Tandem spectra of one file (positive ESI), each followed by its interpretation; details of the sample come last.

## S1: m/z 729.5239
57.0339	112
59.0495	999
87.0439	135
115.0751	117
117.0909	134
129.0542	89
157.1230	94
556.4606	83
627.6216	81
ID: Small ions: 157.1230 C9H17O2+, 117.0909 C6H13O2+, 115.0751 C6H11O2+, 87.0439 C4H7O2+, 59.0495 C3H7O+, 57.0339 C3H5O+. Observed at 584 s.

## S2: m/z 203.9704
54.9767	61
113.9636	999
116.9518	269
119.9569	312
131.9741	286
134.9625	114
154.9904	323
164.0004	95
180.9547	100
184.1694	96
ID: Reads as inorganic or metal-containing ion. Observed at 594 s.

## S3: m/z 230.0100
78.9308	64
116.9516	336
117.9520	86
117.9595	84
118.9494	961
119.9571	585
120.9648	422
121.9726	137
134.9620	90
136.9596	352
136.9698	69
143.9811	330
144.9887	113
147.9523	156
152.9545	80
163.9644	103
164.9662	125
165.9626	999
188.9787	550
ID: Reads as inorganic or metal-containing ion. Observed at 656 s.

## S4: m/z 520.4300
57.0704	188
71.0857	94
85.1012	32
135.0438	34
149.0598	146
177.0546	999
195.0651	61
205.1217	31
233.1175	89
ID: Small ions: 71.0857 C5H11+, 57.0704 C4H9+. Observed at 605 s.

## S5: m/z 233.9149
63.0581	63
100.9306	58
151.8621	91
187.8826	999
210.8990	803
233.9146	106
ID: Reads as inorganic or metal-containing ion. Observed at 580 s.

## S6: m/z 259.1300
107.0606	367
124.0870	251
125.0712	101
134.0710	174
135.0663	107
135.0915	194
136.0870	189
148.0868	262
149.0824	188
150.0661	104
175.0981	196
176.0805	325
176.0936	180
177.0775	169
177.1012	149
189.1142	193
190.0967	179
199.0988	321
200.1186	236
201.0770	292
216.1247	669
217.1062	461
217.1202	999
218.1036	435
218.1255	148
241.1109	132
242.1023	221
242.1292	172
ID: Mass differences fit C2H2O to 217.1202, HNCO to 216.1247. Small ions: 149.0824 C7H9N4+, 148.0868 C8H10N3+, 136.0870 C7H10N3+, 135.0915 C8H11N2+, 135.0663 C6H7N4+, 134.0710 C7H8N3+, 125.0712 C6H9N2O+, 124.0870 C6H10N3+, 107.0606 C6H7N2+. Observed at 704 s.

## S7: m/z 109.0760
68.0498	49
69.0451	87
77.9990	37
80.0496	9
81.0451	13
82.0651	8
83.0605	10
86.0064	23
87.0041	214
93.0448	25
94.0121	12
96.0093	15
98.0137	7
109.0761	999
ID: C6H9N2+; most likely C6H8N2 as [M+H]+. No structure assigned. Observed at 706 s.

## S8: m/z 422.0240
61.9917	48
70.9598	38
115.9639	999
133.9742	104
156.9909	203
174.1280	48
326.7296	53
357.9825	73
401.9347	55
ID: Reads as inorganic or metal-containing ion. Observed at 622 s.

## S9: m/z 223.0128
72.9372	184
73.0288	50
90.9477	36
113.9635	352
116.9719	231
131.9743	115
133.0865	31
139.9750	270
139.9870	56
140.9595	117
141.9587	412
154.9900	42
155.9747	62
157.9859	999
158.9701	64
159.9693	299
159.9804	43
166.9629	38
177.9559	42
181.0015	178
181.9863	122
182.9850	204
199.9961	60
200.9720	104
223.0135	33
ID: Reads as inorganic or metal-containing ion. Observed at 614 s.

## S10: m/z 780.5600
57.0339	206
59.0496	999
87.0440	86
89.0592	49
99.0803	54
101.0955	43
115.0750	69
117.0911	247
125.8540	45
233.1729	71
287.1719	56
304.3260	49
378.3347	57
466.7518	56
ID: Small ions: 117.0911 C6H13O2+, 99.0803 C6H11O+, 87.0440 C4H7O2+, 59.0496 C3H7O+, 57.0339 C3H5O+. Observed at 582 s.

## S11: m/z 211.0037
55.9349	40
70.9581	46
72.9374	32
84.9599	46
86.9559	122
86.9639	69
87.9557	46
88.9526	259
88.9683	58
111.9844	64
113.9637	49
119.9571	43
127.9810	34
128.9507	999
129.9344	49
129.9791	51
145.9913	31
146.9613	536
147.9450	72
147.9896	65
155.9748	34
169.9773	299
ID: Reads as inorganic or metal-containing ion. Observed at 719 s.

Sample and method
Species: Mus musculus
Acquired on: Q Exactive
Extract: methanol-water (4:1)
Method: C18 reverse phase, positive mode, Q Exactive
Material: serum
Treatment: control (no sleep deprivation)
Health: healthy
Strain: C57BL/6N
Project: ONR Primary - plasma
Tags: sleep, GNPS, plasma, metabolomics
